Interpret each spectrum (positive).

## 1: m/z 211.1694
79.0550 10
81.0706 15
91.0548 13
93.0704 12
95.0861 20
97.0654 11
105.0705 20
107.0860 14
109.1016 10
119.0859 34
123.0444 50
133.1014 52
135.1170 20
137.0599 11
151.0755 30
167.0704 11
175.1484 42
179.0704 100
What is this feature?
Likely formula C13H22O2 ([M+H]+, ion C13H23O2+). Collision energy 27.5.

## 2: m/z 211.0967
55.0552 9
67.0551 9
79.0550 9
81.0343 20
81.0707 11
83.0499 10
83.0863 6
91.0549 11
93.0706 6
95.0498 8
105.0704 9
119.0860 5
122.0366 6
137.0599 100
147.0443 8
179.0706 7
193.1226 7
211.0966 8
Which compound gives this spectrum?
Best ion formula, uncertain: C11H15O4+. The call may need more than this one scan. (p = 0.80). Collision energy 27.5.
Candidates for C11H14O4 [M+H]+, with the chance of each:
COC(=O)CCc1ccc(O)c(OC)c1 (0.35)
other (0.65)
Peak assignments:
211.0966: precursor
179.0706: C10H11O3+
147.0443: C9H7O2+
137.0599: C8H9O2+
119.0860: C9H11+
105.0704: C8H9+
95.0498: C6H7O+
93.0706: C7H9+
91.0549: C7H7+
83.0863: C6H11+
83.0499: C5H7O+
81.0707: C6H9+
81.0343: C5H5O+
79.0550: C6H7+
67.0551: C5H7+
55.0552: C4H7+

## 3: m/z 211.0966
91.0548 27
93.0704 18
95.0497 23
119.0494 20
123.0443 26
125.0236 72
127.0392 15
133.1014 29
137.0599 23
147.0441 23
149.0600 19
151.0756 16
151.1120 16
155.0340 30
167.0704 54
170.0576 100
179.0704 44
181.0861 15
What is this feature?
Likely formula C11H14O4 ([M+H]+, ion C11H15O4+). (p = 0.84). Collision energy 27.5.
Peak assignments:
181.0861: C10H13O3+
179.0704: C10H11O3+
170.0576: C8H10O4+•
167.0704: C9H11O3+
155.0340: C7H7O4+
151.0756: C9H11O2+
149.0600: C9H9O2+
147.0441: C9H7O2+
137.0599: C8H9O2+
133.1014: C10H13+
127.0392: C6H7O3+
125.0236: C6H5O3+
123.0443: C7H7O2+
119.0494: C8H7O+
95.0497: C6H7O+
93.0704: C7H9+
91.0548: C7H7+

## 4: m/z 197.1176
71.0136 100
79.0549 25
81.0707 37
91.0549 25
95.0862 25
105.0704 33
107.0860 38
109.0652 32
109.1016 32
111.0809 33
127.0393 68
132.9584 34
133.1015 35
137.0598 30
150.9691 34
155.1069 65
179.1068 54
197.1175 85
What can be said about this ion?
Likely formula C11H16O3 ([M+H]+, ion C11H17O3+). (p = 0.76). Collision energy 27.5.
Peak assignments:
197.1175: precursor
179.1068: C11H15O2+
155.1069: C9H15O2+
137.0598: C8H9O2+
133.1015: C10H13+
127.0393: C6H7O3+
111.0809: C7H11O+
109.1016: C8H13+
109.0652: C7H9O+
107.0860: C8H11+
105.0704: C8H9+
95.0862: C7H11+
91.0549: C7H7+
81.0707: C6H9+
79.0549: C6H7+
71.0136: C3H3O2+

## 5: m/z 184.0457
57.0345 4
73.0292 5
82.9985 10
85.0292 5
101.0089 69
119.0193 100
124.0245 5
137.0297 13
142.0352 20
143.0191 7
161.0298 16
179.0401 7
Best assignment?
Likely magnesium adduct ion: MgC6H10NO4+. (p = 0.63). Collision energy 27.5.

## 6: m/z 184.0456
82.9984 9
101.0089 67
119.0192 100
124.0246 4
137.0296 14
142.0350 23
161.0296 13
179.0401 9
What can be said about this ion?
Likely magnesium adduct ion: MgC6H10NO4+. (p = 0.63). Collision energy 27.5.

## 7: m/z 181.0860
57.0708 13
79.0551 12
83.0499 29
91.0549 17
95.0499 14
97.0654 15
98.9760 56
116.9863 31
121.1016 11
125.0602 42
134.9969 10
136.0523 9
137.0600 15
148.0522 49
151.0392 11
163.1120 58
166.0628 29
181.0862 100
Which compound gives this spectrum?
Ion formula C10H13O3+; adduct and structure open. (p = 0.99). Collision energy 27.5.
Peak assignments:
181.0862: precursor
166.0628: C9H10O3+•
151.0392: C8H7O3+
148.0522: C9H8O2+•
137.0600: C8H9O2+
136.0523: C8H8O2+•
125.0602: C7H9O2+
97.0654: C6H9O+
95.0499: C6H7O+
91.0549: C7H7+
83.0499: C5H7O+
79.0551: C6H7+
57.0708: C4H9+

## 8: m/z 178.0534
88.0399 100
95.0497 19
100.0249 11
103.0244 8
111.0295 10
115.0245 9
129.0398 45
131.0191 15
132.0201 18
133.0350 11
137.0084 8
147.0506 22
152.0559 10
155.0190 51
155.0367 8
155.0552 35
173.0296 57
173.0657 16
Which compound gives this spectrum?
Likely formula C6H11NO3S ([M+H]+, ion C6H12NO3S+). Some main peaks are unassigned, so the spectrum may be mixed. Collision energy 27.5.

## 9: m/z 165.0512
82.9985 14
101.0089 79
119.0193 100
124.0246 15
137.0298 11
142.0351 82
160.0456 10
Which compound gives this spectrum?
Likely magnesium adduct ion: MgC6H9N2O2+. (p = 0.65). Collision energy 27.5.

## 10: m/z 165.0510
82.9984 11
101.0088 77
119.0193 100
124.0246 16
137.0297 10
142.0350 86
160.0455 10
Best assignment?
Likely magnesium adduct ion: MgC6H9N2O2+. (p = 0.65). Collision energy 27.5.

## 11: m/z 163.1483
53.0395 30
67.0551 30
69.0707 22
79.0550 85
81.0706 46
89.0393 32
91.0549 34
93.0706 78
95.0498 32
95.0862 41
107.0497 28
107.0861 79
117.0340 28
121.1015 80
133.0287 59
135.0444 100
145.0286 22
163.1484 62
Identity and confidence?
Ion formula C12H19+; adduct and structure open. (p = 1.00). Collision energy 27.5.
Peak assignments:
163.1484: precursor
121.1015: C9H13+
107.0861: C8H11+
95.0862: C7H11+
93.0706: C7H9+
91.0549: C7H7+
81.0706: C6H9+
79.0550: C6H7+
69.0707: C5H9+
67.0551: C5H7+
53.0395: C4H5+

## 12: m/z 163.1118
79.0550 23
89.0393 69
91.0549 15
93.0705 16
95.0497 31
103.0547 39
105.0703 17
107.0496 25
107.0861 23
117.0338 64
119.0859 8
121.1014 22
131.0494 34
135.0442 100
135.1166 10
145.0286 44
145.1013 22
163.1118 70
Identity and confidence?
Ion formula C11H15O+; adduct and structure open. (p = 0.97). Collision energy 27.5.
Candidates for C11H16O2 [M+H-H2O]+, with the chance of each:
Dihydroactinidiolide, CC1(C)CCCC2(C)OC(=O)C=C12 (0.30)
other (0.70)
Peak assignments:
163.1118: precursor
145.1013: C11H13+
135.1166: C10H15+
121.1014: C9H13+
119.0859: C9H11+
107.0861: C8H11+
107.0496: C7H7O+
105.0703: C8H9+
103.0547: C8H7+
95.0497: C6H7O+
93.0705: C7H9+
91.0549: C7H7+
89.0393: C7H5+
79.0550: C6H7+

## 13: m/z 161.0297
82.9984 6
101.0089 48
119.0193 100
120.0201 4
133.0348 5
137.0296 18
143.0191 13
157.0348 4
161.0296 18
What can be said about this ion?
Likely magnesium adduct ion: MgC4H9O5+. (p = 0.83). Collision energy 27.5.

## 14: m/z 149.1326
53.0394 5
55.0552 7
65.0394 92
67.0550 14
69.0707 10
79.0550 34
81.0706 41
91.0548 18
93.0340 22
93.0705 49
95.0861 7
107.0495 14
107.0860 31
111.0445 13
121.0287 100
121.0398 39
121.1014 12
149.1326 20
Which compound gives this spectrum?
Ion formula C11H17+; adduct and structure open. (p = 1.00). Collision energy 27.5.
Peak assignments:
149.1326: precursor
121.1014: C9H13+
107.0860: C8H11+
95.0861: C7H11+
93.0705: C7H9+
91.0548: C7H7+
81.0706: C6H9+
79.0550: C6H7+
69.0707: C5H9+
67.0550: C5H7+
65.0394: C5H5+
55.0552: C4H7+
53.0394: C4H5+

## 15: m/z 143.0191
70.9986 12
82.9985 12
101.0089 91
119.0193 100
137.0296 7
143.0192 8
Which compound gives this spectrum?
Likely magnesium adduct ion: MgC4H7O4+. (p = 0.52). Collision energy 27.5.

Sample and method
Organism listed for the study: Nyssa sinensis
Instrument: Q Exactive
Title: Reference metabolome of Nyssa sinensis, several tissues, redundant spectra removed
